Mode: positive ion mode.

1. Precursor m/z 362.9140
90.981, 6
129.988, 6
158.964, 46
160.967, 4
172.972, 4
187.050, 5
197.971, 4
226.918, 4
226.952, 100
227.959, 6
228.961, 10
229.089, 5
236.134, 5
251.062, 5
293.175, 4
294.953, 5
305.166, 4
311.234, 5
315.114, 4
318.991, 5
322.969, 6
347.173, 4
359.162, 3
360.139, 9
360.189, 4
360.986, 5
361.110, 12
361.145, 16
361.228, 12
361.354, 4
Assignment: Likely inorganic or metal-containing ion. RT 11.5 min.

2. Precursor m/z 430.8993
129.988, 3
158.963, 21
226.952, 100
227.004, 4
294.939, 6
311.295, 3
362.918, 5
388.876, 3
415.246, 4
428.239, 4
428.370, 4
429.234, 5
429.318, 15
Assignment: Likely inorganic or metal-containing ion. This scan alone may not settle the call. RT 11.9 min.

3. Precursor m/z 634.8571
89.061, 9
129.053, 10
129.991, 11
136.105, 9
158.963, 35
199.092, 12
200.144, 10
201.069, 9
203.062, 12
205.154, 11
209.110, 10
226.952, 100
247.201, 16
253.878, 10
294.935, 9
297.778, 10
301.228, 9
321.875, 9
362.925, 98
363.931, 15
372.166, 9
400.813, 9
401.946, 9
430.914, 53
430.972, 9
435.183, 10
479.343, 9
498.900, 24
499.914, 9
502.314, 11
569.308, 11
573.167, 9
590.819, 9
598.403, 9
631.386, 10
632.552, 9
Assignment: Likely inorganic or metal-containing ion. This scan alone may not settle the call. RT 11.1 min.

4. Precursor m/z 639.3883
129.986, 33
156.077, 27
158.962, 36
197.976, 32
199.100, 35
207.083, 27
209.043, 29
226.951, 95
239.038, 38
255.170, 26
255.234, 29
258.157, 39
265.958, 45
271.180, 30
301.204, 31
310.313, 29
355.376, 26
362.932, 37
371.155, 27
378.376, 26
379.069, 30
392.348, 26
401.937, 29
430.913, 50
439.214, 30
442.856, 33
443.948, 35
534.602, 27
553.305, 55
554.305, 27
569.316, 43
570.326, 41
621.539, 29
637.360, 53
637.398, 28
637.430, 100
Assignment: Ion formula probably C36H56NaO8+. This scan alone may not settle the call. RT 11.0 min.

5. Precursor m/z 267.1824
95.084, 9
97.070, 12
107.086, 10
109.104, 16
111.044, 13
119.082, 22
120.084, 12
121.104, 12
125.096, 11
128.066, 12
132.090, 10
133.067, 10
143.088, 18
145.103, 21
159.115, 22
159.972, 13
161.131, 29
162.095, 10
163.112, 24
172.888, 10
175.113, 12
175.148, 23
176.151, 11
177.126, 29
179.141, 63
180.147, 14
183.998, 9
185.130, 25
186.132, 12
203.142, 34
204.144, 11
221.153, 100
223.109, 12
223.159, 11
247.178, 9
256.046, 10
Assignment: Ion formula probably C16H24N2Na+. Some main peaks are unassigned, so the spectrum may be mixed. RT 5.4 min.

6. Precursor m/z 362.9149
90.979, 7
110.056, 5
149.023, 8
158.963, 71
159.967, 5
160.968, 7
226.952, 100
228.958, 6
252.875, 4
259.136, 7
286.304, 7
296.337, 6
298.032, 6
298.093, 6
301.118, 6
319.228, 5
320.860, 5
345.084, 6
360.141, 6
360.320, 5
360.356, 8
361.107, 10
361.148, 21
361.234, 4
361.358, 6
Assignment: Likely inorganic or metal-containing ion. RT 11.0 min.

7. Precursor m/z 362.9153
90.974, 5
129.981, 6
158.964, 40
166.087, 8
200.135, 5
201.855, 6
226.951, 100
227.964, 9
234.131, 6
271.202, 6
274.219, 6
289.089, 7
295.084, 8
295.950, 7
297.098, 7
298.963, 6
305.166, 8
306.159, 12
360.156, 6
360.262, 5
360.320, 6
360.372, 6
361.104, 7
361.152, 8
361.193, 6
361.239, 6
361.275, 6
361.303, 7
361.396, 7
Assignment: Likely inorganic or metal-containing ion. This scan alone may not settle the call. RT 10.4 min.

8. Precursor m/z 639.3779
129.059, 41
158.964, 100
169.078, 35 <C11H9N2+>
171.029, 47
220.970, 34
227.796, 41
258.976, 40
301.142, 68
338.192, 37
359.226, 71
360.139, 33
360.210, 35
361.151, 37
361.231, 93
365.266, 41
371.219, 33
385.263, 49
401.211, 39
412.863, 35
434.865, 36
435.890, 34
476.921, 32
478.717, 37
488.269, 33 <C27H38NO7+ (C8H13N3 lost)>
529.244, 47
548.841, 35
553.310, 39
623.280, 32
636.379, 40
636.439, 34
637.447, 26
Assignment: Ion formula probably C35H51N4O7+. Another ion of the same compound would help confirm this. RT 6.2 min.

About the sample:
Sample origin: Cyanobacteria
Acquired on: maXis
Preparation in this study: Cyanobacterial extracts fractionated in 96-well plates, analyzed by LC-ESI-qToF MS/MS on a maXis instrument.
Run details: method: LC-ESI-qToF MS/MS, maXis
Project: Cyanobacteria
